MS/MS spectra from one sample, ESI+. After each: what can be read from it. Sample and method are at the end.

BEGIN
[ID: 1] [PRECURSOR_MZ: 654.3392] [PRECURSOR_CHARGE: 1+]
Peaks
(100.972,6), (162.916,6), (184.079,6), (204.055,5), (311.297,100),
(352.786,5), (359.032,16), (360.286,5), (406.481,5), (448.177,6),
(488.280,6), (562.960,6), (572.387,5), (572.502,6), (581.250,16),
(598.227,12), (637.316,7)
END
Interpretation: Tentative formulas, best first: C30H56NO10S2+ (score 0.22, explains 71%). Eluted at 48.9 min.

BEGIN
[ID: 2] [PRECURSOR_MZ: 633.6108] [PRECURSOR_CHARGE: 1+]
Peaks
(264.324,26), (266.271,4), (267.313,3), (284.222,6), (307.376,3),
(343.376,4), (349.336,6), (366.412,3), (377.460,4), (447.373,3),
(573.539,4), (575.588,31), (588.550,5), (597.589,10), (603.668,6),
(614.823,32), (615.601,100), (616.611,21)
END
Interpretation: Neutral losses: H2O to 615.601, 2 H2O to 597.589. Eluted at 67.1 min.

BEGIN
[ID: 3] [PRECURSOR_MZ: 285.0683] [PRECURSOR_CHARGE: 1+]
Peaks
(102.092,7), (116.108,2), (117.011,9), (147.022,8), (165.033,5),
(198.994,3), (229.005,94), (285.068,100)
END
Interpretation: Neutral losses: C4H8 to 229.005. Tentative formulas, best first: C10H13N4O4S+ (score 0.38, explains 100%). Eluted at 52.1 min.

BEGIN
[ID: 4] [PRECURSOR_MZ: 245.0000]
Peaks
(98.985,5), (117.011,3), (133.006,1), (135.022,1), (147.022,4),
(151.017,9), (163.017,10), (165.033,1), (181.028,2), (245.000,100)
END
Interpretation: Reads as calcium adduct ion (CaC4H12NO6Cl+). (p = 0.56). Eluted at 53.0 min.

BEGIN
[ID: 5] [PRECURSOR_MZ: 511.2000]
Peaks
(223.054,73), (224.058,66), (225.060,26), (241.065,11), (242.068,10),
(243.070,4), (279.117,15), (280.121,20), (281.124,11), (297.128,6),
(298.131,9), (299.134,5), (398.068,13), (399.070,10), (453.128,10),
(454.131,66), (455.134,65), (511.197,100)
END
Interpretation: Tentative formulas, best first: C28H31O9+ (score 0.44, explains 91%). Eluted at 52.9 min.

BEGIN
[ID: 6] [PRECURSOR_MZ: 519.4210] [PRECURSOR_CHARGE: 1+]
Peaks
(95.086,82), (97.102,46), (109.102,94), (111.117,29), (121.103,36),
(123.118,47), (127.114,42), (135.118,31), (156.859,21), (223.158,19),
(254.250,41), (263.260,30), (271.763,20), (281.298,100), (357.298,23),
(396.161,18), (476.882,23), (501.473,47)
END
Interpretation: Fragments with one fitting formula: 111.117 C8H15+, 97.102 C7H13+. Tentative formulas, best first: C31H55N2O4+ (score 0.09, explains 68%). Eluted at 59.9 min.

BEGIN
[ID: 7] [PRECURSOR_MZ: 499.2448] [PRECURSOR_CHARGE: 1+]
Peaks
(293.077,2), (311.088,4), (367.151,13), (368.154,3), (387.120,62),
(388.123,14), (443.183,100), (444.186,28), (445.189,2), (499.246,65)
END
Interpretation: Tentative composition C32H36O3P+. (p = 0.73). Eluted at 60.1 min.
Assigned peaks: 499.246: C32H36O3P+ (precursor); 443.183: C28H28O3P+ (C4H8 lost); 387.120: C24H20O3P+; 311.088: C18H16O3P+

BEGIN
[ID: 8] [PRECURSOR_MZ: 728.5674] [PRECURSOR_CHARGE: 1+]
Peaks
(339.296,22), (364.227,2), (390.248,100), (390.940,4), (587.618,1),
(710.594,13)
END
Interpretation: Tentative composition C41H79NO7P+. Eluted at 66.1 min.

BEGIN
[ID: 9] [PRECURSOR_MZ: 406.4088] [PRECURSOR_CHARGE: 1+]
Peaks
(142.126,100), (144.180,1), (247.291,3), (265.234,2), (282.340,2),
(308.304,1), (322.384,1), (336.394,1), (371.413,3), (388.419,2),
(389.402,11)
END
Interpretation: Tentative formulas, best first: C27H52NO+ (score 0.70, explains 52%). Top candidate: [M+H]+ of C27H51NO. Eluted at 60.7 min.

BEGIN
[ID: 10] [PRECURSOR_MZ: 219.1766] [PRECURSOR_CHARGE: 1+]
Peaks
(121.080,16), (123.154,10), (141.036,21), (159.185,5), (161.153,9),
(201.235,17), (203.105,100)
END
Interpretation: Tentative composition C15H23O+. A better scan would help confirm this. Some main peaks are unassigned, so the spectrum may be mixed. Eluted at 56.6 min.

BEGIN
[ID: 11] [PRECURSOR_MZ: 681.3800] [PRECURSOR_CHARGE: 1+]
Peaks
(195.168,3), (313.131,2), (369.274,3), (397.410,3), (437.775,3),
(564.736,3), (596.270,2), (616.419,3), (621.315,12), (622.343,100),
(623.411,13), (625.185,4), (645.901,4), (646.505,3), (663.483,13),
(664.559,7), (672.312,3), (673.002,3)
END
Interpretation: No annotation. Eluted at 51.1 min.

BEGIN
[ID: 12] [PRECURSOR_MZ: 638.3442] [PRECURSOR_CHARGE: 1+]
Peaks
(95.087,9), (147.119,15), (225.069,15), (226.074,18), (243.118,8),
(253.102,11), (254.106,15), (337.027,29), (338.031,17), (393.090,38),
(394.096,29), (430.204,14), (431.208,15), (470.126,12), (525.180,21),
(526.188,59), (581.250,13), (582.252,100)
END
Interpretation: Tentative composition C33H54NO7P2+. Another ion of the same compound would help confirm this. Eluted at 58.7 min.

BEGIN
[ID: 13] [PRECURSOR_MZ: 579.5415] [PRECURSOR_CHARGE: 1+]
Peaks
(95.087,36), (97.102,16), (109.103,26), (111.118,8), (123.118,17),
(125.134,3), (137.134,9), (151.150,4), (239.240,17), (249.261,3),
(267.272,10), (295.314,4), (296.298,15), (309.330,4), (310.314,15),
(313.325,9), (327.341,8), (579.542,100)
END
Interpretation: Tentative composition C37H71O4+. Eluted at 69.1 min.
Assigned peaks: 579.542: C37H71O4+ (precursor); 267.272: C18H35O+; 249.261: C18H33+; 239.240: C16H31O+; 151.150: C11H19+; 137.134: C10H17+; 125.134: C9H17+; 123.118: C9H15+; 111.118: C8H15+; 109.103: C8H13+; 97.102: C7H13+; 95.087: C7H11+

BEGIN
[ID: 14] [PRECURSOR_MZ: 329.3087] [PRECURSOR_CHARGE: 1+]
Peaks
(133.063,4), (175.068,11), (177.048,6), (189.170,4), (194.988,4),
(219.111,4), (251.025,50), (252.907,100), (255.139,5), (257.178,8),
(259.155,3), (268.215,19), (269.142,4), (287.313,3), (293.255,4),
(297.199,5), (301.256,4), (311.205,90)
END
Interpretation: Tentative composition C20H41O3+. Another ion of the same compound would help confirm this. Some main peaks are unassigned, so the spectrum may be mixed. Eluted at 47.4 min.

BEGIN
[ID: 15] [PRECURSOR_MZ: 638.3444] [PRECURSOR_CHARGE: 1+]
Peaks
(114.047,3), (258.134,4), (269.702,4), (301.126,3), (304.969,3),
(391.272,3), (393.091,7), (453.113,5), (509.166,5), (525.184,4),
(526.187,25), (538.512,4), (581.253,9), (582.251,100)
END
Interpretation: Tentative composition C33H54NO7P2+. Another ion of the same compound would help confirm this. Some main peaks are unassigned, so the spectrum may be mixed. Eluted at 50.0 min.

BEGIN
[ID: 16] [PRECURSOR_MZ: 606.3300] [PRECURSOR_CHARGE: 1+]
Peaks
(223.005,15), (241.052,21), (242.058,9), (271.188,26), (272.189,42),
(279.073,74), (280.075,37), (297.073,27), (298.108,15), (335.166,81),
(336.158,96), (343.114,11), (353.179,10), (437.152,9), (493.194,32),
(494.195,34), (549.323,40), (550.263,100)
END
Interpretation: Tentative composition C33H51O6P2+. What was isolated is the M+1 isotope of that ion. Eluted at 63.0 min.

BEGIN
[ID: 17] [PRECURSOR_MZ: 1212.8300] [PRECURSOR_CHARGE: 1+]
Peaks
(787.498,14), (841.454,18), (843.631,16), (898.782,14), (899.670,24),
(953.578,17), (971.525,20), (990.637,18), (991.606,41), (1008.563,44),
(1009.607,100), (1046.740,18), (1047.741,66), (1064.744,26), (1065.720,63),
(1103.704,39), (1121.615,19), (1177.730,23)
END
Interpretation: Tentative composition C61H109N11NaO12+. What was isolated is the M+2 isotope of that ion. (p = 0.64). Eluted at 61.6 min.

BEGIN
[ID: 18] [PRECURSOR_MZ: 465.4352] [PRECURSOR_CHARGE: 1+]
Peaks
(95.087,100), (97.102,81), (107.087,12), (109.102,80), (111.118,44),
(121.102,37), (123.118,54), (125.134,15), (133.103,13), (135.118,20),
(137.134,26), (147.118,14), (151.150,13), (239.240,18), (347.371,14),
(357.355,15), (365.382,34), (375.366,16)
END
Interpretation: Tentative composition C30H57O3+. (p = 0.58). Eluted at 58.5 min.
Assigned peaks: 375.366: C26H47O+ (C4H10O2 lost); 365.382: C25H49O+; 347.371: C25H47+; 239.240: C16H31O+; 151.150: C11H19+; 147.118: C11H15+; 137.134: C10H17+; 135.118: C10H15+; 133.103: C10H13+; 125.134: C9H17+; 123.118: C9H15+; 121.102: C9H13+; 111.118: C8H15+; 109.102: C8H13+; 107.087: C8H11+; 97.102: C7H13+; 95.087: C7H11+

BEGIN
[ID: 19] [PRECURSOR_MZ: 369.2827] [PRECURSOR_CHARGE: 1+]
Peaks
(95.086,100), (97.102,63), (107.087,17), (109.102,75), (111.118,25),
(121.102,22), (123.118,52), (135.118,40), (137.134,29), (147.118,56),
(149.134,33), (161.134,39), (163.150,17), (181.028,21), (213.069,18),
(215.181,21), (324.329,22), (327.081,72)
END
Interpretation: Fragments with one fitting formula: 111.118 C8H15+, 97.102 C7H13+. Eluted at 50.1 min.

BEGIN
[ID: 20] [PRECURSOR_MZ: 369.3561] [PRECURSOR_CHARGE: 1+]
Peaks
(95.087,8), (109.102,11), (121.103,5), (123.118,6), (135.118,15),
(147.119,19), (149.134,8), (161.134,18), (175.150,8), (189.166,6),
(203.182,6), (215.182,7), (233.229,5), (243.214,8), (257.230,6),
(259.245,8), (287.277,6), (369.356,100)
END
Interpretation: [M+H-2H2O]+ of C27H48O2; a weak lead is 5beta-cholestane-3alpha,7alpha-diol, CC(C)CCCC(C)C1CCC2C3C(O)CC4CC(O)CCC4(C)C3CCC12C or something close to it. Likely class: Steroids and steroid derivatives. (p = 0.51). Eluted at 61.4 min.
Assigned peaks: 369.356: C27H45+ (precursor); 287.277: C21H35+ (C6H10 lost); 259.245: C19H31+; 257.230: C19H29+; 243.214: C18H27+; 233.229: C17H29+; 215.182: C16H23+; 203.182: C15H23+; 189.166: C14H21+; 175.150: C13H19+; 161.134: C12H17+; 149.134: C11H17+; 147.119: C11H15+; 135.118: C10H15+; 123.118: C9H15+; 121.103: C9H13+; 109.102: C8H13+; 95.087: C7H11+
Structure candidates for C27H48O2 [M+H-2H2O]+, most likely first: 5-beta-cholestan-3-beta,6-beta-diol, CC(C)CCCC(C)C1CCC2C3CC(O)C4CC(O)CCC4(C)C3CCC12C 0.13; CC(C)CCCC(C)C1CCC2C3CCC4CC(O)CC(O)C4(C)C3CCC12C 0.06; 5beta-cholestane-3alpha,7alpha-diol, CC(C)CCCC(C)C1CCC2C3C(O)CC4CC(O)CCC4(C)C3CCC12C 0.05; 5alpha-Hydroxycholesterol, CC(C)CCCC(C)C1CCC2C3CCC4(O)CC(O)CCC4(C)C3CCC12C 0.05; not listed 0.71

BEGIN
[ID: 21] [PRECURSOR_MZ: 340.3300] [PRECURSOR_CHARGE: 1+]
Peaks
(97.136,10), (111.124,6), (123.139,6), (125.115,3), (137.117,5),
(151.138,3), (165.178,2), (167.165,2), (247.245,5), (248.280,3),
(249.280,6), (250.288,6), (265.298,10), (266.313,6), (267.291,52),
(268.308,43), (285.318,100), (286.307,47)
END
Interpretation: Tentative composition C22H43O2+. What was isolated is the M+1 isotope of that ion. Eluted at 54.7 min.

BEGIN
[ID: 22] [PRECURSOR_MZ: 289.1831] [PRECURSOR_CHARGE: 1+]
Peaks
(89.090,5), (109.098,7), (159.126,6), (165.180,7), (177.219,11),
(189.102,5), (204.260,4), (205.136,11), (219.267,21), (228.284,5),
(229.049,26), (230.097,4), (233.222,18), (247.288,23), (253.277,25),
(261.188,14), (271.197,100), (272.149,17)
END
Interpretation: Tentative composition C18H25O3+. A better scan would help confirm this. Some main peaks are unassigned, so the spectrum may be mixed. Eluted at 59.3 min.

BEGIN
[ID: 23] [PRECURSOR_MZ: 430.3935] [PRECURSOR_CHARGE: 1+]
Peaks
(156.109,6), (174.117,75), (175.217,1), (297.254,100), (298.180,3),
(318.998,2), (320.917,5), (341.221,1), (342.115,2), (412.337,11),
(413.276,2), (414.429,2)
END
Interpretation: The ion is C25H52NO4+. A better scan would help confirm this. Some main peaks are unassigned, so the spectrum may be mixed. Eluted at 50.5 min.

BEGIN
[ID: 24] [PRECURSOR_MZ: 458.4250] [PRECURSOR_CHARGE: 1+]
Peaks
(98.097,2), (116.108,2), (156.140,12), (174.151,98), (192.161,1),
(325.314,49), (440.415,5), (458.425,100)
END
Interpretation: Ion C27H56NO4+, likely [M+H]+ of C27H55NO4; structure open. Likely class: Fatty Acyls. A better scan would help confirm this. (p = 0.86). Eluted at 56.8 min.
Assigned peaks: 458.425: C27H56NO4+ (precursor); 440.415: C27H54NO3+ (H2O lost); 325.314: C21H41O2+; 174.151: C9H20NO2+; 156.140: C9H18NO+

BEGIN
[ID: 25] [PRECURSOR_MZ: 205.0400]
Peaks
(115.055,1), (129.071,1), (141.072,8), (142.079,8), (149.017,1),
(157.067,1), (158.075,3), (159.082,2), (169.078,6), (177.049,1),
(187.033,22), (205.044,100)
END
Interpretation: Ion C12H10ClO+, likely [M+H]+ of C12H9ClO; structure open. (p = 0.85). Eluted at 53.2 min.
Assigned peaks: 205.044: C12H10ClO+ (precursor); 187.033: C12H8Cl+ (H2O lost); 177.049: C11H10Cl+ (CO lost); 157.067: C11H9O+ (CHCl lost); 141.072: C11H9+ (CHClO lost)

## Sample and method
Organism or sample type: Mus musculus
MS platform: LTQ Orbitrap Velos
Preparation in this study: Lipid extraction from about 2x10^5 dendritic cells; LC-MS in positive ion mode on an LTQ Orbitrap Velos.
Time: 12 h
Material: dendritic cells
Treatment: West Nile virus wild type (WNV-NY)
Method: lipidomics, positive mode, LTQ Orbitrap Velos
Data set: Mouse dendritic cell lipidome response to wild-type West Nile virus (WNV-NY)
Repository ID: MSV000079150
